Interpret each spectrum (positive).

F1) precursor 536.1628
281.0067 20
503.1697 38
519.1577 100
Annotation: Likely siloxane background ion. A better scan would help confirm this. (p = 0.93). RT = 5.8 min

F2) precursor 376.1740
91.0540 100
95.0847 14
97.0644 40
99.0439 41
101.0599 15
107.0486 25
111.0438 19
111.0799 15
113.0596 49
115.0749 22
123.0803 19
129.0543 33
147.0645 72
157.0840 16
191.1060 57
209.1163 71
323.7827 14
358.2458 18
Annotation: Likely formula C20H22O6 ([M+NH4]+, ion C20H26NO6+). (p = 0.80). RT = 5.6 min.
Peak assignments: m/z 91.0540 C7H7+; m/z 95.0847 C7H11+; m/z 97.0644 C6H9O+; m/z 99.0439 C5H7O2+; m/z 101.0599 C5H9O2+; m/z 107.0486 C7H7O+; m/z 111.0438 C6H7O2+; m/z 111.0799 C7H11O+; m/z 113.0596 C6H9O2+; m/z 115.0749 C6H11O2+; m/z 123.0803 C8H11O+; m/z 129.0543 C6H9O3+; m/z 147.0645 C6H11O4+; m/z 191.1060 C12H15O2+; m/z 209.1163 C12H17O3+

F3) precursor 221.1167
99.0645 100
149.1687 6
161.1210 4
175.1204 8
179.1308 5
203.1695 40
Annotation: Composition C13H17O3+; not identified further. A better scan would help confirm this. Much of the strong signal is not assigned to this ion. RT = 6.6 min

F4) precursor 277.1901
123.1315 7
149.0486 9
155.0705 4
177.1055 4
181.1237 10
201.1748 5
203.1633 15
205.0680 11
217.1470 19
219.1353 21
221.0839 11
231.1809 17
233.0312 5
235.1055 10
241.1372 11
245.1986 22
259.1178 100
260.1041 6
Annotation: Ion formula probably C16H25N2O2+. A better scan would help confirm this. RT = 6.6 min

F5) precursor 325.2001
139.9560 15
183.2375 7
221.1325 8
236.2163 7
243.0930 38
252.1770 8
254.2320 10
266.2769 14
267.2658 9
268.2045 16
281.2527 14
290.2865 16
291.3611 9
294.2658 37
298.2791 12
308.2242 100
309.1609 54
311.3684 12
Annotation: Ion formula probably C18H29O5+. A better scan would help confirm this. Much of the strong signal is not assigned to this ion. RT = 6.9 min

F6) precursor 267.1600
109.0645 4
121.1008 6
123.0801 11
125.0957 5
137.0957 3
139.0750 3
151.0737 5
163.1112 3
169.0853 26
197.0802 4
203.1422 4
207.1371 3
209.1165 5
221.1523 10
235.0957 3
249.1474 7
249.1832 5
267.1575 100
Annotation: Likely formula C15H22O4 ([M+H]+, ion C15H23O4+). (p = 0.87). RT = 5.9 min.
Peak assignments: m/z 109.0645 C7H9O+; m/z 121.1008 C9H13+; m/z 123.0801 C8H11O+; m/z 125.0957 C8H13O+; m/z 137.0957 C9H13O+; m/z 139.0750 C8H11O2+; m/z 151.0737 C9H11O2+; m/z 163.1112 C11H15O+; m/z 169.0853 C9H13O3+ (loss of C6H10O); m/z 197.0802 C10H13O4+ (loss of C5H10); m/z 203.1422 C14H19O+ (loss of CH2O2 + H2O); m/z 207.1371 C13H19O2+ (loss of C2H4O2); m/z 209.1165 C12H17O3+ (loss of C3H6O); m/z 221.1523 C14H21O2+ (loss of CH2O2); m/z 249.1474 C15H21O3+ (loss of H2O); m/z 267.1575 precursor

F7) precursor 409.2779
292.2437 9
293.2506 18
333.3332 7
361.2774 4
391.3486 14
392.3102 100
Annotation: Ion formula probably C21H37N4O4+. This ion alone may not settle the call. Much of the strong signal is not assigned to this ion. RT = 6.4 min

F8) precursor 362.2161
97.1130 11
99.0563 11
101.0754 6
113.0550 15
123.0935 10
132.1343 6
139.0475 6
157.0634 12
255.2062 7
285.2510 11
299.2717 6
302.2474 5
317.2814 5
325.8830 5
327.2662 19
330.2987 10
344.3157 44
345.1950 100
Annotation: Ion formula probably C17H32NO7+. A better scan would help confirm this. RT = 5.9 min

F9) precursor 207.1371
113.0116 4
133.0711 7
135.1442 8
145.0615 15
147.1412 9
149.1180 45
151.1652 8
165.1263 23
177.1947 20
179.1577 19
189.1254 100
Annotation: Ion formula probably C13H19O2+. (p = 0.90). RT = 5.9 min.
Peak assignments: m/z 165.1263 C11H17O+ (loss of C2H2O); m/z 189.1254 C13H17O+ (loss of H2O)

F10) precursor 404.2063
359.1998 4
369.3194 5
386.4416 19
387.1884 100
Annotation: Ion formula probably C22H31ClN3O2+. A better scan would help confirm this. Much of the strong signal is not assigned to this ion. RT = 7.0 min

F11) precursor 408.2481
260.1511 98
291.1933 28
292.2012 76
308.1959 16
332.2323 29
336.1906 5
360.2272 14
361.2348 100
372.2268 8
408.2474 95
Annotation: Ion formula probably C21H34N3O5+. (p = 0.51). RT = 7.1 min.
Peak assignments: m/z 292.2012 C16H26N3O2+; m/z 308.1959 C16H26N3O3+; m/z 332.2323 C19H30N3O2+ (loss of C2H4O3); m/z 336.1906 C17H26N3O4+ (loss of C4H8O); m/z 360.2272 C20H30N3O3+ (loss of CH4O2); m/z 372.2268 C21H30N3O3+ (loss of 2 H2O); m/z 408.2474 precursor

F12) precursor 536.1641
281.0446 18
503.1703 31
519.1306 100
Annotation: Likely siloxane background ion. A better scan would help confirm this. (p = 0.93). RT = 6.8 min

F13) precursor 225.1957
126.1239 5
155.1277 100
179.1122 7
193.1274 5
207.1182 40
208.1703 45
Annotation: Composition C13H25N2O+; not identified further. A better scan would help confirm this. Much of the strong signal is not assigned to this ion. RT = 6.9 min

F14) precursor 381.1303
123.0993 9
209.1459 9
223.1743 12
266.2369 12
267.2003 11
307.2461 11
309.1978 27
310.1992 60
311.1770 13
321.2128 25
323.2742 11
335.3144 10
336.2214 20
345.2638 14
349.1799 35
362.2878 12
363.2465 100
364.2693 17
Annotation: Ion formula probably C20H22NaO6+. This ion alone may not settle the call. RT = 6.5 min

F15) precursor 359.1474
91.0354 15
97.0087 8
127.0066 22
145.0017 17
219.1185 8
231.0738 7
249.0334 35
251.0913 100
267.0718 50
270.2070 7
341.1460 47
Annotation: Ion formula probably C20H23O6+. This ion alone may not settle the call. Much of the strong signal is not assigned to this ion. RT = 5.7 min

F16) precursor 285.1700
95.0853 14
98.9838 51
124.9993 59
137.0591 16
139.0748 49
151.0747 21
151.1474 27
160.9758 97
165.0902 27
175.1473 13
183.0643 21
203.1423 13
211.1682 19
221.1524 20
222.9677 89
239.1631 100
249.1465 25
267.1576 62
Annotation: Mass differences fit CH2O2 to 239.1631, CH2O2 + H2O to 221.1524, C2H2O3 to 211.1682. Low-mass fragments fit 95.0853 C7H11+. RT = 6.0 min

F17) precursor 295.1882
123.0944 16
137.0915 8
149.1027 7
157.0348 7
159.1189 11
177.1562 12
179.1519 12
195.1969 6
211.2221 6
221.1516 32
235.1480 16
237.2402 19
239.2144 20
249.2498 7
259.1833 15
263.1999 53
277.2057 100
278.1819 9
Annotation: Composition C17H27O4+; not identified further. A better scan would help confirm this. Much of the strong signal is not assigned to this ion. RT = 6.0 min

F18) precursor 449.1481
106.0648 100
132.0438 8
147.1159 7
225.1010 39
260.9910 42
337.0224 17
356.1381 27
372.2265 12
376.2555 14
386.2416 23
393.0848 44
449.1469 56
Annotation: Mass differences fit C4H8 to 393.0848. Low-mass fragments fit 106.0648 C7H8N+. Ranked ion formulas (unconfirmed): C20H25N4O6S+ (66% of fragment height). RT = 7.2 min

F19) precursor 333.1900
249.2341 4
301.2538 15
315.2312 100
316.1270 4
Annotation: Composition C17H25N4O3+; not identified further. A better scan would help confirm this. Much of the strong signal is not assigned to this ion. RT = 6.7 min

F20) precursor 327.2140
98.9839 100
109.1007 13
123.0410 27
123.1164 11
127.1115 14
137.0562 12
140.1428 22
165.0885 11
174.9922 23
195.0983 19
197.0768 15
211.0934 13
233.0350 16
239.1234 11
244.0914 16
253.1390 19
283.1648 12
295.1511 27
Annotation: Low-mass fragments fit 140.1428 C9H18N+, 123.1164 C9H15+, 109.1007 C8H13+. RT = 6.4 min

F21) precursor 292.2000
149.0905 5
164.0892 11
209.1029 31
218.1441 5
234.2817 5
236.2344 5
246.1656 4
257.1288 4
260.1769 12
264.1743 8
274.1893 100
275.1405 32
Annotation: Mass differences fit H2O to 274.1893. RT = 7.0 min

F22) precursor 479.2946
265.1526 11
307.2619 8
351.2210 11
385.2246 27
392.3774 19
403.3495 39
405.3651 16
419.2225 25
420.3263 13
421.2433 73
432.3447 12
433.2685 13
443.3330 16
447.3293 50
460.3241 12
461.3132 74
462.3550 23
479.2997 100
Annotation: Ion formula probably C27H43O7+. A better scan would help confirm this. Much of the strong signal is not assigned to this ion. RT = 5.8 min

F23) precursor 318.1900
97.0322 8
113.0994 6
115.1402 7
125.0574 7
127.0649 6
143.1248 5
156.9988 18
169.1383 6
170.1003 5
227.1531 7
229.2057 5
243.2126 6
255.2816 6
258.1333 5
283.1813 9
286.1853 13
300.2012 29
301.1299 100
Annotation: Composition C15H28NO6+; not identified further. A better scan would help confirm this. RT = 5.9 min

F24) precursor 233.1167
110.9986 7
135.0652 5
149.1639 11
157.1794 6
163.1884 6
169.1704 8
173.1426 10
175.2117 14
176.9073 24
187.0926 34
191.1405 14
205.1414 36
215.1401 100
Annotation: Composition C14H17O3+; not identified further. A better scan would help confirm this. Much of the strong signal is not assigned to this ion. RT = 7.3 min

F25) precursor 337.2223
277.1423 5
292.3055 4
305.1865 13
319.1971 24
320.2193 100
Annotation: Ranked ion formulas (unconfirmed): C17H29N4O3+ (54% of fragment height); C16H33O7+ (38% of fragment height). RT = 6.2 min

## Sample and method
Organism: Homo sapiens
Acquired on: LTQ Orbitrap Velos
Study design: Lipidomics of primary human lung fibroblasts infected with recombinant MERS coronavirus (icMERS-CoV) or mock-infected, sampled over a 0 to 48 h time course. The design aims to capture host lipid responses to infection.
Sample: treatment: icMERS-CoV infection; method: lipidomics LC-MS/MS, HSST3 column, positive mode; material: primary lung fibroblasts; time: 0 h
Data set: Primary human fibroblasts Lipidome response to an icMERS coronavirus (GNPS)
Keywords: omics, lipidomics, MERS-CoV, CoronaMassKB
